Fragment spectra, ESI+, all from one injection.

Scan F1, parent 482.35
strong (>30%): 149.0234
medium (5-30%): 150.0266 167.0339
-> Formula: undetermined. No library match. tR 3854 s.

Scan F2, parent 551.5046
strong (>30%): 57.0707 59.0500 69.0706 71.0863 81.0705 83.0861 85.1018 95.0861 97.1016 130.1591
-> Low-mass fragments fit 130.1591 C8H20N+, 97.1016 C7H13+, 95.0861 C7H11+, 85.1018 C6H13+, 83.0861 C6H11+, 81.0705 C6H9+, 71.0863 C5H11+, 69.0706 C5H9+, 59.0500 C3H7O+, 57.0707 C4H9+. Formula: undetermined. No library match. tR 3857 s.

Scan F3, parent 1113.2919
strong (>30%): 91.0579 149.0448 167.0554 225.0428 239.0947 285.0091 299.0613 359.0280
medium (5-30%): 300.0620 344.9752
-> Likely siloxane background ion. tR 3856 s.

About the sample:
Source: Theonella swinhoei
Mass spectrometer: Q Exactive
Preparation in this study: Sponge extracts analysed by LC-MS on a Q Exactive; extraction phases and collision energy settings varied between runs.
Dataset: Theonella swinhoei (white chemotype)
